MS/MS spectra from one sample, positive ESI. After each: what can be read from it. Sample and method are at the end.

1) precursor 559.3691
  89.0599 [1.00] "C4H9O2+"
  133.0861 [0.41] "C6H13O3+"
  87.0442 [0.19] "C4H7O2+"
  59.0494 [0.09] "C3H7O+"
  131.0706 [0.04] "C6H11O3+"
Annotation: Best ion formula, uncertain: C26H55O12+. Class: Organooxygen compounds. (p = 0.85). RT = 15.3 min

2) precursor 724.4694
  89.0599 [1.00] "C4H9O2+"
  133.0862 [0.43] "C6H13O3+"
  87.0443 [0.29] "C4H7O2+"
  177.1125 [0.05] "C8H17O4+"
  131.0705 [0.05] "C6H11O3+"
  59.0494 [0.04] "C3H7O+"
Annotation: Best ion formula, uncertain: C32H70NO16+. (p = 0.59). RT = 14.5 min.
Candidates for C32H66O16 [M+NH4]+, with the chance of each: OCCOCCOCCOCCOCCOCCOCCOCCCCOCCOCCOCCOCCOCCOCCOCCO (in silico) (0.11); CCOCCOCCOCCOCCOCCOCCOCCOCCOCCOCCOCCOCCOCCOCCOCCO (0.04); not listed (0.85)

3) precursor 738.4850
  89.0599 [1.00] "C4H9O2+"
  133.0861 [0.40] "C6H13O3+"
  87.0443 [0.32] "C4H7O2+"
  131.0705 [0.05] "C6H11O3+"
  59.0494 [0.05] "C3H7O+"
  177.1124 [0.05] "C8H17O4+"
Annotation: Likely formula C33H68O16 ([M+NH4]+, ion C33H72NO16+). Class: Organooxygen compounds. (p = 0.81). RT = 15.2 min.
Candidates for C33H68O16 [M+NH4]+, with the chance of each: CCCOCCOCCOCCOCCOCCOCCOCCOCCOCCOCCOCCOCCOCCOCCOCCO (0.20); not listed (0.80)

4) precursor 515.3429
  89.0599 [1.00] "C4H9O2+"
  133.0861 [0.36] "C6H13O3+"
  87.0442 [0.13] "C4H7O2+"
  59.0494 [0.10] "C3H7O+"
  177.1124 [0.05] "C8H17O4+"
Annotation: Best ion formula, uncertain: C24H51O11+. Class: Organooxygen compounds. (p = 0.75). RT = 15.2 min

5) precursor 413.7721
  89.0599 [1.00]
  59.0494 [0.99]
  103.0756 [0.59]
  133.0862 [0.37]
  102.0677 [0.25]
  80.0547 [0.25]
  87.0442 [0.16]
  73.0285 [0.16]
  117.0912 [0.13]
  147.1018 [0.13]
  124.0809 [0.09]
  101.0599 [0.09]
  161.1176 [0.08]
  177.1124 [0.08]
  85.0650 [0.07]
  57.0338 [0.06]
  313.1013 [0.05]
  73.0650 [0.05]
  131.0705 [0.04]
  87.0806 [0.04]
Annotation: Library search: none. No formula scored well. Fragments with one fitting formula: 161.1176 C8H17O3+, 147.1018 C7H15O3+, 133.0862 C6H13O3+, 117.0912 C6H13O2+, 103.0756 C5H11O2+, 101.0599 C5H9O2+, 89.0599 C4H9O2+, 87.0442 C4H7O2+, 85.0650 C5H9O+, 73.0285 C3H5O2+, 59.0494 C3H7O+, 57.0338 C3H5O+. Possible markers: 133.0862 (polyethylene glycol unit), 89.0599 (polyethylene glycol unit). RT = 15.4 min

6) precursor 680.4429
  89.0598 [1.00] "C4H9O2+"
  133.0861 [0.44] "C6H13O3+"
  87.0442 [0.29] "C4H7O2+"
  177.1123 [0.06] "C8H17O4+"
  131.0705 [0.05] "C6H11O3+"
  59.0494 [0.05] "C3H7O+"
Annotation: Likely formula C30H62O15 ([M+NH4]+, ion C30H66NO15+). Class: Organooxygen compounds. (p = 0.87). RT = 14.3 min.
Candidates for C30H62O15 [M+NH4]+, with the chance of each: CCOCCOCCOCCOCCOCCOCCOCCOCCOCCOCCOCCOCCOCCOCCO (0.43); OCCOCCOCCOCCOCCOCCOCCCCOCCOCCOCCOCCOCCOCCOCCO (0.17); not listed (0.40)

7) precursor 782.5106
  89.0599 [1.00] "C4H9O2+"
  133.0861 [0.42] "C6H13O3+"
  87.0442 [0.31] "C4H7O2+"
  59.0494 [0.06] "C3H7O+"
  177.1124 [0.06] "C8H17O4+"
  131.0705 [0.05] "C6H11O3+"
Annotation: Best ion formula, uncertain: C35H76NO17+. (p = 0.63). RT = 15.1 min

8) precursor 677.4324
  89.0599 [1.00] "C4H9O2+"
  133.0862 [0.36] "C6H13O3+"
  87.0443 [0.31] "C4H7O2+"
  59.0494 [0.06] "C3H7O+"
  131.0705 [0.05] "C6H11O3+"
Annotation: Best ion formula, uncertain: C31H65O15+. Class: Organooxygen compounds. (p = 0.69). RT = 15.0 min

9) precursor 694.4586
  89.0598 [1.00] "C4H9O2+"
  133.0861 [0.43] "C6H13O3+"
  87.0442 [0.31] "C4H7O2+"
  131.0704 [0.06] "C6H11O3+"
  59.0494 [0.05] "C3H7O+"
  177.1124 [0.05] "C8H17O4+"
Annotation: Likely formula C31H64O15 ([M+NH4]+, ion C31H68NO15+). Class: Organooxygen compounds. (p = 0.85). RT = 15.1 min

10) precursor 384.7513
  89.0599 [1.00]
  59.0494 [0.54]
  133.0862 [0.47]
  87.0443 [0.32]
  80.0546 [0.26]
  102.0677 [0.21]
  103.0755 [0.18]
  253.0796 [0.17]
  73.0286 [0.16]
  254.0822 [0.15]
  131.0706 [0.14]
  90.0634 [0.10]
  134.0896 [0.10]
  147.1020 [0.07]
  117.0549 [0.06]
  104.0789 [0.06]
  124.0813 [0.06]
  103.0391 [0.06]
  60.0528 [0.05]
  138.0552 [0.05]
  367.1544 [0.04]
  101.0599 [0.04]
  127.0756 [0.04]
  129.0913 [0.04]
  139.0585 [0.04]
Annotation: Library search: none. No formula scored well. Fragments with one fitting formula: 147.1020 C7H15O3+, 133.0862 C6H13O3+, 131.0706 C6H11O3+, 117.0549 C5H9O3+, 103.0755 C5H11O2+, 103.0391 C4H7O3+, 89.0599 C4H9O2+, 87.0443 C4H7O2+, 73.0286 C3H5O2+, 59.0494 C3H7O+. Possible markers: 133.0862 (polyethylene glycol unit), 89.0599 (polyethylene glycol unit). RT = 14.6 min

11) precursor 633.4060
  89.0599 [1.00] "C4H9O2+"
  133.0861 [0.34] "C6H13O3+"
  87.0442 [0.28] "C4H7O2+"
  59.0494 [0.06] "C3H7O+"
  131.0705 [0.04] "C6H11O3+"
Annotation: Best ion formula, uncertain: C29H61O14+. Class: Organooxygen compounds. (p = 0.72). RT = 14.9 min

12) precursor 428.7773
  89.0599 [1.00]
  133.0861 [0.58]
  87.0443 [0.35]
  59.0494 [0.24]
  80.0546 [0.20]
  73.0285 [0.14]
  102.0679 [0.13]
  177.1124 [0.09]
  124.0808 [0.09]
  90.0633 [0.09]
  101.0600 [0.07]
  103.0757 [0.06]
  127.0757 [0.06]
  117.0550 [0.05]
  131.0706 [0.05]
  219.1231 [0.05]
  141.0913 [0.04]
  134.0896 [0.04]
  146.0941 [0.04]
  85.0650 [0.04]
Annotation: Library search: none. No formula scored well. Fragments with one fitting formula: 133.0861 C6H13O3+, 127.0757 C7H11O2+, 117.0550 C5H9O3+, 103.0757 C5H11O2+, 101.0600 C5H9O2+, 89.0599 C4H9O2+, 87.0443 C4H7O2+, 73.0285 C3H5O2+, 59.0494 C3H7O+. Possible markers: 133.0861 (polyethylene glycol unit), 89.0599 (polyethylene glycol unit). RT = 14.8 min

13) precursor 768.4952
  89.0599 [1.00] "C4H9O2+"
  133.0862 [0.42] "C6H13O3+"
  87.0443 [0.29] "C4H7O2+"
  177.1126 [0.05] "C8H17O4+"
  131.0705 [0.05] "C6H11O3+"
  59.0494 [0.04] "C3H7O+"
Annotation: Likely formula C34H70O17 ([M+NH4]+, ion C34H74NO17+). Class: Organooxygen compounds. (p = 0.89). RT = 14.6 min.
Candidates for C34H70O17 [M+NH4]+, with the chance of each: CCC(CO)(COCCOCCOCCOCCOCCOCCOCCO)COCCOCCOCCOCCOCCOCCOCCO (in silico) (0.07); CCC(COCCOCCOCCOCCO)(COCCOCCOCCOCCOCCO)COCCOCCOCCOCCOCCO (in silico) (0.04); not listed (0.89)

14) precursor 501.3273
  89.0598 [1.00] "C4H9O2+"
  133.0861 [0.39] "C6H13O3+"
  87.0442 [0.17] "C4H7O2+"
  59.0494 [0.05] "C3H7O+"
Annotation: Best ion formula, uncertain: C23H49O11+. Class: Organooxygen compounds. (p = 0.89). RT = 14.6 min

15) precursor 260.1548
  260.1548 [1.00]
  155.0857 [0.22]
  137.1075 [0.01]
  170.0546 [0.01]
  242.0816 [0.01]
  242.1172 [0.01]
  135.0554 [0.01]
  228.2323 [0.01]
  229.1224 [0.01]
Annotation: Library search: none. No formula scored well. Fragments with one fitting formula: 137.1075 C8H13N2+. RT = 13.0 min

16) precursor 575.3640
  89.0598 [1.00] "C4H9O2+"
  133.0861 [0.34] "C6H13O3+"
  87.0442 [0.25] "C4H7O2+"
  177.1124 [0.04] "C8H17O4+"
Annotation: [M+H]+ of C26H54O13; a weak lead is OCCOCCOCCOCCOCCOCCCCOCCOCCOCCOCCOCCOCCO or something close to it. Class: Organooxygen compounds. (p = 0.51). RT = 14.1 min

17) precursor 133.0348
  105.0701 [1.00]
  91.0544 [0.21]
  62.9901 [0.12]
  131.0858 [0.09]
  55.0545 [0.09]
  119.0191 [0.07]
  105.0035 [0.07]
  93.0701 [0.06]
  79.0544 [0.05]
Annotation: Probably not a sample metabolite as such: magnesium adduct ion, MgC3H9O4+. A better scan would help confirm this. (p = 0.71). RT = 14.1 min

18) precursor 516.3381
  89.0599 [1.00] "C4H9O2+"
  133.0862 [0.65] "C6H13O3+"
  87.0443 [0.64] "C4H7O2+"
  59.0494 [0.23] "C3H7O+"
  117.0548 [0.19] "C5H9O3+"
  113.0599 [0.15] "C6H9O2+"
  127.0756 [0.12] "C7H11O2+"
  131.0705 [0.09] "C6H11O3+"
  103.0755 [0.08] "C5H11O2+"
  177.1124 [0.08] "C8H17O4+"
  103.0393 [0.08] "C4H7O3+"
  85.0650 [0.08] "C5H9O+"
  129.0913 [0.07] "C7H13O2+"
  347.2062 [0.07]
  147.1016 [0.06] "C7H15O3+"
  73.0286 [0.05] "C3H5O2+"
  173.1178 [0.05] "C9H17O3+"
  101.0600 [0.04] "C5H9O2+"
Annotation: Best ion formula, uncertain: C23H50NO11+. (p = 0.67). RT = 15.0 min.
Candidates for C23H46O11 [M+NH4]+, with the chance of each: C=CCOCCOCCOCCOCCOCCOCCOCCOCCOCCOCCO (0.15); C=C(C)OCCOCCOCCOCCOCCOCCOCCOCCOCCOCCO (in silico) (0.07); not listed (0.78)

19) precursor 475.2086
  89.0599 [1.00]
  133.0861 [0.42]
  90.0632 [0.23]
  134.0894 [0.16]
  235.0980 [0.12]
  207.0919 [0.11] "C14H11N2+"
  87.0442 [0.11] "C4H7O2+"
  177.1124 [0.08]
  59.0494 [0.07] "C3H7O+"
  99.0442 [0.06] "C5H7O2+"
  178.1157 [0.05]
Annotation: Ion formula C25H27N6O4+; adduct and structure open. A better scan would help confirm this. (p = 0.93). RT = 14.3 min

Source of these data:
Mass spectrometer: Q Exactive HF
Study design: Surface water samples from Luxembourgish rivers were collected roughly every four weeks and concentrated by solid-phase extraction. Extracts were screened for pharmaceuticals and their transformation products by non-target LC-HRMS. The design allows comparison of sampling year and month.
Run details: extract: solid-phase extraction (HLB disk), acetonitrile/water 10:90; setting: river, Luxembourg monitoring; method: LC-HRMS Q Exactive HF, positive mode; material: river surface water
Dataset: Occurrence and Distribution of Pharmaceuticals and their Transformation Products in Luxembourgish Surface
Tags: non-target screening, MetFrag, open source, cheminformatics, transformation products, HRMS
